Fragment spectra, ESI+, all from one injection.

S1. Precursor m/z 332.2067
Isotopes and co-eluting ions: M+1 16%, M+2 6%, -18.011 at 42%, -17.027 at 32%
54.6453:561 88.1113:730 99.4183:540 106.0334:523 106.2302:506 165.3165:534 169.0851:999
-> Composition C16H30NO6+; not identified further. This scan alone may not settle the call. Some main peaks are unassigned, so the spectrum may be mixed. It comes off at 319 s. CE 30.

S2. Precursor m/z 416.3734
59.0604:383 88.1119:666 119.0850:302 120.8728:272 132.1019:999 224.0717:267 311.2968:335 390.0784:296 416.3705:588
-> Tentative composition C24H50NO4+. This scan alone may not settle the call. Confidence 0.77. The spectrum may be mixed. It comes off at 318 s. CE 30.
Candidates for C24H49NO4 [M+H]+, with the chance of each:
- CCCCCCCCCCCCCCCCCC(=O)OCCN(CCO)CCO (11%)
- other (89%)
Annotated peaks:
- 88.1119 C5H14N+
- 119.0850 C9H11+
- 132.1019 C6H14NO2+
- 416.3705 C24H50NO4+ precursor

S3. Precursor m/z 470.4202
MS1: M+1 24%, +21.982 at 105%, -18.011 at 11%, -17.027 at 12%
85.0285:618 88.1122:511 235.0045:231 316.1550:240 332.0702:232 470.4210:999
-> Tentative composition C28H56NO4+. Class: Fatty Acyls. Confidence 0.85. It comes off at 318 s. CE 30.
Annotated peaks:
- 85.0285 C4H5O2+
- 88.1122 C5H14N+
- 470.4210 C28H56NO4+ precursor

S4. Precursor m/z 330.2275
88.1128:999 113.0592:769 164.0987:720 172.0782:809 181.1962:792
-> Composition C17H32NO5+; not identified further. This scan alone may not settle the call. The spectrum may be mixed. It comes off at 320 s. CE 30.

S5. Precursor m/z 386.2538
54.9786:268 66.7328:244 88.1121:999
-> Tentative composition C20H36NO6+. This scan alone may not settle the call. Confidence 0.83. The spectrum may be mixed. It comes off at 320 s. CE 30.
Annotated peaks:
- 88.1121 C5H14N+

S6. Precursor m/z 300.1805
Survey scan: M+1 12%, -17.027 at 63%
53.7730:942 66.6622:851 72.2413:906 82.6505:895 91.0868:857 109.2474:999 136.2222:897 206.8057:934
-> Composition C15H26NO5+; not identified further. This scan alone may not settle the call. Some main peaks are unassigned, so the spectrum may be mixed. It comes off at 321 s. CE 30.

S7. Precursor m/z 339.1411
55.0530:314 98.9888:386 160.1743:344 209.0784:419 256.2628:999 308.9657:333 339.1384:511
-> Tentative composition C15H24NaO7+. This ion alone may not settle the call. The spectrum may be mixed. It comes off at 321 s. CE 30.

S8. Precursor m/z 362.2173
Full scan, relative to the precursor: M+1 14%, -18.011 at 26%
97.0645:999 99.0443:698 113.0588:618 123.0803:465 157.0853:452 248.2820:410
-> Composition C17H32NO7+; not identified further. This scan alone may not settle the call. Confidence 0.91. It comes off at 320 s. CE 30.
Candidates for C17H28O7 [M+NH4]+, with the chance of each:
- [6-oxo-6-(2-prop-2-enoyloxyethoxy)hexyl] 6-hydroxyhexanoate, C=CC(=O)OCCOC(=O)CCCCCOC(=O)CCCCCO (21%)
- other (79%)
Annotated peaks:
- 97.0645 C6H9O+
- 99.0443 C5H7O2+
- 113.0588 C6H9O2+
- 123.0803 C8H11O+
- 157.0853 C8H13O3+

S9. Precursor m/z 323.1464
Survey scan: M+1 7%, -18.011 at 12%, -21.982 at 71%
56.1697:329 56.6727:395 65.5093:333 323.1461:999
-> Composition C15H24NaO6+; not identified further. This ion alone may not settle the call. Some main peaks are unassigned, so the spectrum may be mixed. It comes off at 319 s. CE 30.

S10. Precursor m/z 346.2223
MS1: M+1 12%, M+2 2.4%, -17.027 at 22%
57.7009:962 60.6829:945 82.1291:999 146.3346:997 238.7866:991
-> Tentative composition C17H32NO6+. This scan alone may not settle the call. Some main peaks are unassigned, so the spectrum may be mixed. It comes off at 319 s. CE 30.

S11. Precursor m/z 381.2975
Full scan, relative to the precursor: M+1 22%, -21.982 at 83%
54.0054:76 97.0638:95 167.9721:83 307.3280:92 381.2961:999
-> Composition C21H42NaO4+; not identified further. This ion alone may not settle the call. It comes off at 321 s. CE 30.

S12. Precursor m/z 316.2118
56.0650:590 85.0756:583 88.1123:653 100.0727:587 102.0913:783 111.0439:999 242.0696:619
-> Composition C16H30NO5+; not identified further. This scan alone may not settle the call. Confidence 0.93. The spectrum may be mixed. It comes off at 319 s. CE 30.
Annotated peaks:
- 88.1123 C5H14N+
- 102.0913 C5H12NO+
- 111.0439 C6H7O2+

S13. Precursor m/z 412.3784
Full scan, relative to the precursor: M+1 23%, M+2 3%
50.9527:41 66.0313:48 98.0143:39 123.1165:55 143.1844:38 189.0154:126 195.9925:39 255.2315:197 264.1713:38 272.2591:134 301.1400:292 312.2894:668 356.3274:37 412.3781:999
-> Ion C25H50NO3+, likely [M+H]+ of C25H49NO3; structure open. Confidence 0.82. It comes off at 319 s. CE 30.
Candidates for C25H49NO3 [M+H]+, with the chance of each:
- CCCCCCCCCCCCCC(=O)OCCN1C(C)(C)CC(O)CC1(C)C (in silico) (19%)
- other (81%)
Annotated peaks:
- 123.1165 C9H15+
- 255.2315 C16H31O2+
- 312.2894 C19H38NO2+
- 412.3781 C25H50NO3+ precursor

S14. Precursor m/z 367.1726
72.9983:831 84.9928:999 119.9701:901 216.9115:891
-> Tentative composition C17H28NaO7+. This ion alone may not settle the call. The spectrum may be mixed. It comes off at 321 s. CE 30.

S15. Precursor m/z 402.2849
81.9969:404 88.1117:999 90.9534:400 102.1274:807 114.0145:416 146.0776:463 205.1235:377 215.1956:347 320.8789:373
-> Tentative composition C21H40NO6+. The spectrum may be mixed. It comes off at 320 s. CE 30.

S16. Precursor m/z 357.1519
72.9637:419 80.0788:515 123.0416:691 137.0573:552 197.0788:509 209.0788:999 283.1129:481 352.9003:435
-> Tentative composition C15H26NaO8+. Confidence 0.65. The spectrum may be mixed. It comes off at 321 s. CE 30.
Annotated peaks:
- 123.0416 C5H8NaO2+
- 137.0573 C6H10NaO2+
- 197.0788 C8H14NaO4+
- 209.0788 C9H14NaO4+

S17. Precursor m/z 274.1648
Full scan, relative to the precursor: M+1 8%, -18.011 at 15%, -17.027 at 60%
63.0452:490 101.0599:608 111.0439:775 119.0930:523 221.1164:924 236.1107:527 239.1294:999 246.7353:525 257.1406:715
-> Composition C13H24NO5+; not identified further. This scan alone may not settle the call. It comes off at 321 s. CE 30.

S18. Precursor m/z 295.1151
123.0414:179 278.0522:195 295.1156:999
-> Composition C13H20NaO6+; not identified further. This ion alone may not settle the call. The spectrum may be mixed. It comes off at 321 s. CE 30.

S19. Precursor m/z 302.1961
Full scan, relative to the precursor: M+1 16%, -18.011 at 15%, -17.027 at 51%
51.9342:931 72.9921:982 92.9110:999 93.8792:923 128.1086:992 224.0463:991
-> Tentative composition C15H28NO5+. This scan alone may not settle the call. Some main peaks are unassigned, so the spectrum may be mixed. It comes off at 319 s. CE 30.

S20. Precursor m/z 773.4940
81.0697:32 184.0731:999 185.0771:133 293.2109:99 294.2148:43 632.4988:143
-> Probably PC 36:9, C44H70NO8P, as [M+H]+. What was isolated is the M+1 isotope of that ion. Confidence 0.74. The spectrum may be mixed. It comes off at 320 s. CE 30.

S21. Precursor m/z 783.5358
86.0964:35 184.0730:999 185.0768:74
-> Tentative composition C43H77NO9P+. It comes off at 321 s. CE 30.

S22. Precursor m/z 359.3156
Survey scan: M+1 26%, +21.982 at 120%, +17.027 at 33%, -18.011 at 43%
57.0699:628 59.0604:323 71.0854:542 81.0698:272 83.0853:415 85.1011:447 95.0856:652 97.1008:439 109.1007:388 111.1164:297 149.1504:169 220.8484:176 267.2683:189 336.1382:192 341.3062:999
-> Probably MG 18:0, C21H42O4, as [M+H]+. Confidence 0.73. It comes off at 320 s. CE 30.
Annotated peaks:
- 57.0699 C4H9+
- 71.0854 C5H11+
- 81.0698 C6H9+
- 83.0853 C6H11+
- 85.1011 C6H13+
- 95.0856 C7H11+
- 97.1008 C7H13+
- 109.1007 C8H13+
- 111.1164 C8H15+
- 267.2683 C18H35O+ loss of C3H8O3

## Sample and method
Species: Caenorhabditis elegans
Mass spectrometer: Thermo Orbitrap ID-X Tribrid
Run details: method: positive mode lipidomics, C18; medium: NGM plates with OP50, 51 mM NaCl; time: day 1 adult; genotype: osm-8(dr170) ptr-23(dr180) double mutant; material: whole worms (day 1 adults); chromatography: Reversed phase; Thermo Accucore Vanquish C18+ UHPLC (100 x 2.1mm, 1.5um)
Dataset: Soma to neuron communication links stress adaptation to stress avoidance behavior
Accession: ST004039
